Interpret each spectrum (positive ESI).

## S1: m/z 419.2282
over 50%: [213.1133 [C11H17O4+]; 227.1296 [C12H19O4+]; 401.2165 [C20H33O8+ (H2O lost)]]
15 to 50%: [125.0976 [C8H13O+]; 157.0847 [C8H13O3+]; 189.1137 [C9H17O4+]; 231.1240 [C11H19O5+]; 232.1299; 245.1415; 383.2060 [C20H31O7+ (2 H2O lost)]; 402.2237]
4 to 15%: [175.0931; 214.1155; 228.1326]
Annotation: Ion formula probably C20H35O9+. Retention time: 247 s.

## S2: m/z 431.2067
over 50%: [133.0654 [C9H9O+]; 297.1336 [C15H21O6+]]
15 to 50%: [298.1382]
4 to 15%: [99.0452 [C5H7O2+]; 129.0557 [C6H9O3+]; 134.0691; 151.0753 [C9H11O2+]; 279.1234 [C15H19O5+]; 280.1320; 411.2014]
up to 4%: [133.1104; 147.0667; 299.1420; 429.2298]
Annotation: Ion formula probably C24H31O7+. Confidence 0.67. Retention time: 297 s.

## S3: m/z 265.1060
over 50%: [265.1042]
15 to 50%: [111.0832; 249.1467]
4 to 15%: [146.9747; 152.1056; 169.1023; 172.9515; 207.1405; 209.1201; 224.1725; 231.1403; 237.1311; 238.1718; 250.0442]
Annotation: Ion formula probably C12H18NaO5+. This ion alone may not settle the call. Retention time: 272 s.

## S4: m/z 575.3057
over 50%: [227.1251; 277.1429 [C16H21O4+]; 461.2529 [C26H37O7+]; 573.3512]
15 to 50%: [177.0720 [C14H9+]; 245.1391 [C12H21O5+]; 260.1586; 280.1514; 295.1362; 321.1533 [C14H25O8+]; 325.2742 [C20H37O3+]; 415.2293 [C21H35O8+]; 417.2298 [C17H37O11+]; 559.2960]
Annotation: The ion is C28H47O12+. Class: Glycerolipids. This scan alone may not settle the call. Confidence 0.95. Retention time: 294 s.

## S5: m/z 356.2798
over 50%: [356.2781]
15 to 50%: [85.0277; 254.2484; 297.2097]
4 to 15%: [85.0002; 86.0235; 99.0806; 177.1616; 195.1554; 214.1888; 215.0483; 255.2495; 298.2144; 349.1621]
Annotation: Ion formula probably C20H38NO4+. Retention time: 295 s.

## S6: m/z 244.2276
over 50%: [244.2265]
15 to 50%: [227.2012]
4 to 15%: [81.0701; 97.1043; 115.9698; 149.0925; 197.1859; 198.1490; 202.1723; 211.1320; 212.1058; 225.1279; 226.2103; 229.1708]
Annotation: Ion formula probably C14H30NO2+. Retention time: 321 s.

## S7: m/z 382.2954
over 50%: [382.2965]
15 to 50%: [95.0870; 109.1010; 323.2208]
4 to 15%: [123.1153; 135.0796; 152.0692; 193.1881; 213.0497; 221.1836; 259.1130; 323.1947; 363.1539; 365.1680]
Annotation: Ion formula probably C22H40NO4+. Retention time: 315 s.

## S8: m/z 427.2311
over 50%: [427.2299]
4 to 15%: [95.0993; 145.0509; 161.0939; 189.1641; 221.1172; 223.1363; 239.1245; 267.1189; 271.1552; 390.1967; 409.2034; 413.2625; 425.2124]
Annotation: Ion formula probably C20H36NaO8+. This ion alone may not settle the call. Retention time: 248 s.

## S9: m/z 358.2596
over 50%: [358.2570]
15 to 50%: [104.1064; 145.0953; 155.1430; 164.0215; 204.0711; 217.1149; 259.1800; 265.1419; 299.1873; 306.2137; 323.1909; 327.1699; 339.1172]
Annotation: The ion is C19H36NO5+. This scan alone may not settle the call. Much of the strong signal is not assigned to this ion. Retention time: 249 s.

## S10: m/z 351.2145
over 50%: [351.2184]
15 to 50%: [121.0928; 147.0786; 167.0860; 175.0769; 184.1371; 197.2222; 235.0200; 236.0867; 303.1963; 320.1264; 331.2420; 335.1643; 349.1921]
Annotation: Ion formula probably C20H31O5+. This scan alone may not settle the call. Much of the strong signal is not assigned to this ion. Retention time: 264 s.

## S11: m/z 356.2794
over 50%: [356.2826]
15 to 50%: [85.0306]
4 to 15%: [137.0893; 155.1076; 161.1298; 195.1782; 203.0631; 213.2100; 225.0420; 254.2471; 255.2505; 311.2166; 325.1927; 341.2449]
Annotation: Ion formula probably C20H38NO4+. Retention time: 297 s.

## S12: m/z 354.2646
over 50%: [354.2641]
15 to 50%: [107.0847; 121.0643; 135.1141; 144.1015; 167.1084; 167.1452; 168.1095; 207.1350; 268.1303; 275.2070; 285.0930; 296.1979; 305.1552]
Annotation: Ion formula probably C20H36NO4+. Retention time: 284 s.

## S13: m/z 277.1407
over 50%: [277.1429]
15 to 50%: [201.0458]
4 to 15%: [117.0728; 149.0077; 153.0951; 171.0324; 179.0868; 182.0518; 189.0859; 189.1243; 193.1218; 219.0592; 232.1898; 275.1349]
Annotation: Ion formula probably C14H22NaO4+. This ion alone may not settle the call. Retention time: 268 s.

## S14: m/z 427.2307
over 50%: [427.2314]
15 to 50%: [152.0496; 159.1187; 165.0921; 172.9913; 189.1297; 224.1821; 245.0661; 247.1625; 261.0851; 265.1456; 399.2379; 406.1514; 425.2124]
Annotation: Ion formula probably C21H34F2NaO5+. This ion alone may not settle the call. Retention time: 253 s.

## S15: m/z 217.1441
over 50%: [217.1442 [precursor]]
4 to 15%: [97.1017 [C7H13+]; 98.1035; 107.0840 [C8H11+]; 125.0960 [C8H13O+ (C3H8O3 lost)]; 135.0804 [C9H11O+ (C2H10O3 lost)]; 153.0896 [C9H13O2+ (C2H8O2 lost)]; 177.0904; 189.1123 [C9H17O4+ (C2H4 lost)]; 199.1326 [C11H19O3+ (H2O lost)]]
up to 4%: [126.1029; 171.1378 [C10H19O2+ (CH2O2 lost)]; 190.1055; 202.0933]
Annotation: Likely formula C11H20O4 ([M+H]+, ion C11H21O4+). Confidence 0.79. Retention time: 258 s.
Chance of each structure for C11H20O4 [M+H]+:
- azelaic acid monoethyl ester, CCOC(=O)CCCCCCCC(=O)O, p=0.38
- not listed, p=0.62

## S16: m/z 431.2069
over 50%: [133.0634 [C9H9O+]; 297.1324 [C15H21O6+]]
15 to 50%: [151.0771 [C9H11O2+]; 207.0721; 217.1296; 241.1379; 279.1239 [C15H19O5+]; 345.1472 [C23H21O3+ (CH10O4 lost)]; 349.6570; 358.1763; 371.2572; 411.1871; 420.7357; 429.1926]
Annotation: Ion formula probably C24H31O7+. This scan alone may not settle the call. Confidence 0.80. Retention time: 305 s.

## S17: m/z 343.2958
over 50%: [240.2311 [C15H30NO+]]
15 to 50%: [241.2345; 283.1927; 343.3009]
4 to 15%: [80.9375; 133.1008 [C10H13+]; 163.0780; 169.0844 [C9H13O3+]; 181.1586 [C12H21O+]; 189.1157; 199.1679 [C12H23O2+]; 242.2098 [C14H28NO2+]; 265.1823; 309.1690]
Annotation: Ion formula probably C19H39N2O3+. Class: Carboxylic acids and derivatives. Confidence 0.90. Retention time: 284 s.

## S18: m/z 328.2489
over 50%: [328.2491 [precursor]]
15 to 50%: [269.1756 [C15H25O4+ (C3H9N lost)]]
4 to 15%: [85.0293 [C4H5O2+]; 167.1436 [C11H19O+]; 185.1537 [C11H21O2+]; 211.1310 [C12H19O3+]; 270.1776]
up to 4%: [144.1048; 165.1288 [C11H17O+]; 168.1476; 190.0620; 229.1380; 291.1973; 293.2123 [C18H29O3+ (H2O + NH3 lost)]]
Annotation: Ion formula probably C18H34NO4+. Class: Fatty Acyls. Confidence 0.81. Retention time: 267 s.

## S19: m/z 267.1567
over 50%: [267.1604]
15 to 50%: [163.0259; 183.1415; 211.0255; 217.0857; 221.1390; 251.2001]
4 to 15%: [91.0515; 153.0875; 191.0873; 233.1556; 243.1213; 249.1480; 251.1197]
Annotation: Ion formula probably C15H23O4+. This scan alone may not settle the call. Much of the strong signal is not assigned to this ion. Retention time: 304 s.

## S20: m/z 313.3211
over 50%: [268.2614 [C17H34NO+ (C2H7N lost)]; 313.3209 [precursor]]
15 to 50%: [269.2689]
4 to 15%: [97.1025 [C7H13+]; 109.1027 [C8H13+]; 149.0593; 149.0952; 175.1590; 182.0760; 211.2041 [C14H27O+]; 262.1964; 263.1260; 268.3149; 279.2395]
Annotation: Likely formula C19H40N2O ([M+H]+, ion C19H41N2O+). Confidence 0.79. Retention time: 314 s.

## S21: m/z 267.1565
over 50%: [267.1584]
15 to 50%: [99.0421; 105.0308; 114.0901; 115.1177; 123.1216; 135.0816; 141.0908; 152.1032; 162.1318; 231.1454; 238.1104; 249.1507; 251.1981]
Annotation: Ion formula probably C15H23O4+. This scan alone may not settle the call. Retention time: 255 s.

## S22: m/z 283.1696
over 50%: [107.0500 [C7H7O+]]
15 to 50%: [189.1271 [C13H17O+ (C6H6O lost)]; 283.1685 [precursor]]
4 to 15%: [108.0495; 121.0569; 125.0916; 137.0957 [C9H13O+]; 147.0800 [C10H11O+]; 149.0607 [C9H9O2+]; 156.0607; 187.0970; 201.1286 [C14H17O+ (C5H6O lost)]; 209.1546; 265.1545]
Annotation: Likely formula C19H22O2 ([M+H]+, ion C19H23O2+). Confidence 0.77. Retention time: 261 s.

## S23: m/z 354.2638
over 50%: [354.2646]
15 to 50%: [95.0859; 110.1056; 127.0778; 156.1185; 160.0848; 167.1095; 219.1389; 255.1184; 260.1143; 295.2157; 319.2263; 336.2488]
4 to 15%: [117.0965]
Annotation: Ion formula probably C20H36NO4+. This scan alone may not settle the call. Much of the strong signal is not assigned to this ion. Retention time: 282 s.

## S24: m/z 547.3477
over 50%: [359.2435 [C19H35O6+]; 387.2381 [C20H35O7+]]
15 to 50%: [125.0964 [C8H13O+]; 126.0951; 175.1182; 189.1139 [C9H17O4+]; 227.1266 [C12H19O4+]; 245.1431; 369.2256 [C20H33O6+]; 375.1911; 511.3303 [C28H47O8+ (2 H2O lost)]; 529.3383 [C28H49O9+ (H2O lost)]; 530.3306; 547.3554]
Annotation: Ion formula probably C28H51O10+. Retention time: 303 s.

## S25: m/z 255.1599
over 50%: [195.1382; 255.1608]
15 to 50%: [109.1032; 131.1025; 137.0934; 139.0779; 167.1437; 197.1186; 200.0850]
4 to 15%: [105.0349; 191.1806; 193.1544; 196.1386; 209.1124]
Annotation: Ion formula probably C14H23O4+. This scan alone may not settle the call. Retention time: 270 s.

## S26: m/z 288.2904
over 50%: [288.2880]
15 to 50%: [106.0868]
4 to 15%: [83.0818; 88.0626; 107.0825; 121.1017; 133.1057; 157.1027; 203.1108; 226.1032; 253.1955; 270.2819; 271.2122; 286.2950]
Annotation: Ion formula probably C17H38NO2+. Retention time: 290 s.

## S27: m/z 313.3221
over 50%: [268.2635 [C17H34NO+ (C2H7N lost)]; 313.3210 [precursor]]
4 to 15%: [269.2643]
up to 4%: [86.0226; 106.0499; 145.1033; 149.0586; 193.1299; 231.0864; 248.2091; 265.1649; 280.1286; 295.2292; 296.2380]
Annotation: Likely formula C19H40N2O ([M+H]+, ion C19H41N2O+). This scan alone may not settle the call. Confidence 0.78. Retention time: 318 s.

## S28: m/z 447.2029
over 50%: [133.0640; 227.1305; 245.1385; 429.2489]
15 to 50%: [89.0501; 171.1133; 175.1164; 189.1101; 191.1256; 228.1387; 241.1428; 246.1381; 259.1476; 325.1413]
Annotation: Ion formula probably C24H31O8+. This scan alone may not settle the call. Retention time: 274 s.

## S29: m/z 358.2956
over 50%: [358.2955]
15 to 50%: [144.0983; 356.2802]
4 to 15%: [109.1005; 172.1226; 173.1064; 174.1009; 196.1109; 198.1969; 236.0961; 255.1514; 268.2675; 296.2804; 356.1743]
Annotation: Ion formula probably C20H40NO4+. This scan alone may not settle the call. Retention time: 307 s.

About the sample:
Organism: Homo sapiens
Instrument: maXis
Study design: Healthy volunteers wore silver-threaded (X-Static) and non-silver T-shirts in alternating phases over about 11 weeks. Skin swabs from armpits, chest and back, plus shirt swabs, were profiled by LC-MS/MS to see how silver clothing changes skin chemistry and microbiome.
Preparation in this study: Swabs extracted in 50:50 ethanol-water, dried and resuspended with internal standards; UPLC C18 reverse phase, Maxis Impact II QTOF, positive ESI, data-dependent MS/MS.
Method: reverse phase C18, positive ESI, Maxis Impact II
Material: skin swab, armpit
Clinical group: healthy
Time: Week 9
Dataset: Lululemon clothes study
Keywords: clothes, beauty
Accession: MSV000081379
